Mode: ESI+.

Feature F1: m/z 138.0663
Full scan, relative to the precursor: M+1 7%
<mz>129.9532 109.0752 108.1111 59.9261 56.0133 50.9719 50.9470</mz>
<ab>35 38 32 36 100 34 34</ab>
Tentative composition C6H8N3O+. Much of the strong signal is not assigned to this ion. Eluted at 22.5 min. Energy setting: 35.

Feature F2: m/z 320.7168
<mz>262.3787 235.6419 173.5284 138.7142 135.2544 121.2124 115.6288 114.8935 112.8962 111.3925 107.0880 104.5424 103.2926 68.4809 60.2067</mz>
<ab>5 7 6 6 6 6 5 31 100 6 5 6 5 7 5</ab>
Reads as inorganic or metal-containing ion. This scan alone may not settle the call. Eluted at 22.4 min. Energy setting: 35.

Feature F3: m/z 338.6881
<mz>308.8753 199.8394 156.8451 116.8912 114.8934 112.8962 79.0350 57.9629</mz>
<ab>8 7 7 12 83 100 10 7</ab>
Reads as inorganic or metal-containing ion. This scan alone may not settle the call. Eluted at 22.5 min. Energy setting: 35.

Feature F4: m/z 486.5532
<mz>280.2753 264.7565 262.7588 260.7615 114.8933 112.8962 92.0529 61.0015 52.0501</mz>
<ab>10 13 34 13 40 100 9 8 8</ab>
Reads as inorganic or metal-containing ion. Eluted at 22.5 min. Energy setting: 35.

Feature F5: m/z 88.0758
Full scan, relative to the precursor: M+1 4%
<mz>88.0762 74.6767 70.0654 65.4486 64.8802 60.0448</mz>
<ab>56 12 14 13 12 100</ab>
<assignment>"C4H10NO+ precursor" "" "C4H8N+ (loss of H2O)" "" "" "C2H6NO+ (loss of C2H4)"</assignment>
Ion C4H10NO+, likely [M+H]+ of C4H9NO; structure open. Eluted at 22.4 min. Energy setting: 35.
Structure candidates for C4H9NO [M+H]+, most likely first: N-ethylacetamide, CCNC(C)=O (27%); Butyramide, CCCC(N)=O (8%); none of these (65%)

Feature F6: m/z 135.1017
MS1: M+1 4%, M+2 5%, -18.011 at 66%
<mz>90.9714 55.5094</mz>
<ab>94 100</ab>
The ion is C6H15O3+. This scan alone may not settle the call. Much of the strong signal is not assigned to this ion. Eluted at 22.5 min. Energy setting: 35.

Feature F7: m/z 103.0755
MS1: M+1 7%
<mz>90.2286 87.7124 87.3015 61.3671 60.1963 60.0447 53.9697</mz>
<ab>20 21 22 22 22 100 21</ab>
The ion is C5H11O2+. This scan alone may not settle the call. Much of the strong signal is not assigned to this ion. Eluted at 22.4 min. Energy setting: 35.

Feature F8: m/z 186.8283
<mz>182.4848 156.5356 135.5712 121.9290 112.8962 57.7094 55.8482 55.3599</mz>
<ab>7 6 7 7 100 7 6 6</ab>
Reads as inorganic or metal-containing ion. This scan alone may not settle the call. Eluted at 22.4 min. Energy setting: 35.

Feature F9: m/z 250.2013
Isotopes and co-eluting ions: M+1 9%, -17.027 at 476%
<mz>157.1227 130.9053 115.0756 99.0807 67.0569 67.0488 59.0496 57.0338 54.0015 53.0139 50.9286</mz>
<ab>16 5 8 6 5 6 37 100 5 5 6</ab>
<assignment>"C9H17O2+ (loss of C3H11NO2)" "" "C6H11O2+" "C6H11O+" "" "" "C3H7O+" "C3H5O+" "" "" ""</assignment>
Tentative composition C12H28NO4+. Eluted at 22.4 min. Energy setting: 35.
Structure candidates for C12H24O4 [M+NH4]+, most likely first: C=CCOCC(C)OCC(C)OCC(C)O (31%); 2-[2-(2-prop-2-enoxypropoxy)propoxy]propan-1-ol, C=CCOC(C)COC(C)COC(C)CO (5%); none of these (64%)

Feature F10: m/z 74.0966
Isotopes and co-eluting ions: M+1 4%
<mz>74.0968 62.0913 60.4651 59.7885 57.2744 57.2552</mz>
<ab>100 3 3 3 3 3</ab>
Tentative composition C4H12N+. This scan alone may not settle the call. Eluted at 22.5 min. Energy setting: 35.

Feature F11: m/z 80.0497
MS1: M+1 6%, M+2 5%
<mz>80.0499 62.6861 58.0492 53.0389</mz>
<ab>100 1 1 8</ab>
<assignment>"C5H6N+ precursor" "" "" "C4H5+ (loss of HCN)"</assignment>
The ion is C5H6N+. This scan alone may not settle the call. Eluted at 22.4 min. Energy setting: 35.

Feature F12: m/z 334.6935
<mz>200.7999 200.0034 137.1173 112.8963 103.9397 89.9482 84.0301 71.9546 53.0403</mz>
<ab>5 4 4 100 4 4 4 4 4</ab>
Reads as inorganic or metal-containing ion. Eluted at 22.5 min. Energy setting: 35.

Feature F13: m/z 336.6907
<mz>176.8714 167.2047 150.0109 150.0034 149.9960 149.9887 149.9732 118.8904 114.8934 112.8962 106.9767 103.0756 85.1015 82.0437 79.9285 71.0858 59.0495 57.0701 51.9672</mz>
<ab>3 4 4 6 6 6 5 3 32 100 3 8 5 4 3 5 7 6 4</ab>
Reads as inorganic or metal-containing ion. Eluted at 22.4 min. Energy setting: 35.

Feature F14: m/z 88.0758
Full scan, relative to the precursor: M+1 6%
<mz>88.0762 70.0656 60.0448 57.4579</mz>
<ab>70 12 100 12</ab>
<assignment>"C4H10NO+ precursor" "C4H8N+ (loss of H2O)" "C2H6NO+ (loss of C2H4)" ""</assignment>
Ion C4H10NO+, likely [M+H]+ of C4H9NO; structure open. Eluted at 22.5 min. Energy setting: 35.
Structure candidates for C4H9NO [M+H]+, most likely first: N-ethylacetamide, CCNC(C)=O (27%); Butyramide, CCCC(N)=O (8%); none of these (65%)

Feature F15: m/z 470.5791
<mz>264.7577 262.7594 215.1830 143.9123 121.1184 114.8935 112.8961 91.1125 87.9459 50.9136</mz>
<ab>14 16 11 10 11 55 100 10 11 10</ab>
Reads as inorganic or metal-containing ion. Eluted at 22.5 min. Energy setting: 35.

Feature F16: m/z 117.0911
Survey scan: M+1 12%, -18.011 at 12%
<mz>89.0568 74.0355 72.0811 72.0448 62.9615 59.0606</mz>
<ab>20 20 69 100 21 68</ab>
Tentative composition C6H13O2+. May be an in-source fragment. Much of the strong signal is not assigned to this ion. Eluted at 22.4 min. Energy setting: 35.

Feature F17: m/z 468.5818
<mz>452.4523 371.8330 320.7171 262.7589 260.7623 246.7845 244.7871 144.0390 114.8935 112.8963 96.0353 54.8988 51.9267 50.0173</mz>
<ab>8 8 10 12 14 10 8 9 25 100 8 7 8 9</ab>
Reads as inorganic or metal-containing ion. Eluted at 22.4 min. Energy setting: 35.

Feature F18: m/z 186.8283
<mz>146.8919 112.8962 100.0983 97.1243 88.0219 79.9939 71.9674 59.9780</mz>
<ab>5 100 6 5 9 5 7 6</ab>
Reads as inorganic or metal-containing ion. This scan alone may not settle the call. Eluted at 22.5 min. Energy setting: 35.

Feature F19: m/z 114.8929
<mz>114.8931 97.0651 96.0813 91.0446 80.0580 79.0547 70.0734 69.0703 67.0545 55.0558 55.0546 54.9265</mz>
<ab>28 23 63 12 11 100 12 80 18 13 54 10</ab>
Not annotated. Eluted at 22.5 min. Energy setting: 35.

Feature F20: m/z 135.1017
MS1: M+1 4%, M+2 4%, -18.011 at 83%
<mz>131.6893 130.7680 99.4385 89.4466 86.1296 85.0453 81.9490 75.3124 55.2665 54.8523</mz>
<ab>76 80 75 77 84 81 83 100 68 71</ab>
The ion is C6H15O3+. This scan alone may not settle the call. Much of the strong signal is not assigned to this ion. Eluted at 22.5 min. Energy setting: 35.

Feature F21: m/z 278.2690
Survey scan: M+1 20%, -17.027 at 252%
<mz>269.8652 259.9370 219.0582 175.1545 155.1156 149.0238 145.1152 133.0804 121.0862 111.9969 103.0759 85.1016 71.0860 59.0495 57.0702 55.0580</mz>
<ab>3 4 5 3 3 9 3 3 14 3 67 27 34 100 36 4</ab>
<assignment>"" "" "" "" "" "" "" "" "C5H13O3+" "" "C5H11O2+" "C6H13+" "C5H11+" "C3H7O+" "C4H9+" ""</assignment>
Tentatively 1-[2-(2-methoxyethoxy)ethoxy]decane, CCCCCCCCCCOCCOCCOC or a related isomer (C15H32O3, [M+NH4]+). Likely class: Organooxygen compounds. Eluted at 22.4 min. Energy setting: 35.
Structure candidates for C15H32O3 [M+NH4]+, most likely first: 1-[2-(2-methoxyethoxy)ethoxy]decane, CCCCCCCCCCOCCOCCOC (52%); 2-(1-decoxypropan-2-yloxy)ethanol, CCCCCCCCCCOCC(C)OCCO (4%); none of these (44%)

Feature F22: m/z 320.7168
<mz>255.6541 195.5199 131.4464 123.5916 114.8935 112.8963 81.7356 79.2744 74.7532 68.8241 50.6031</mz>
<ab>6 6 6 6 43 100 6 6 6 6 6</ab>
Reads as inorganic or metal-containing ion. This scan alone may not settle the call. Eluted at 22.5 min. Energy setting: 35.

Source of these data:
Organism or sample type: Vibrio cholerae
Mass spectrometer: Thermo Fusion Orbitrap
Method: hilic pos
Material: bacterial cells
Strain: N16961 background
This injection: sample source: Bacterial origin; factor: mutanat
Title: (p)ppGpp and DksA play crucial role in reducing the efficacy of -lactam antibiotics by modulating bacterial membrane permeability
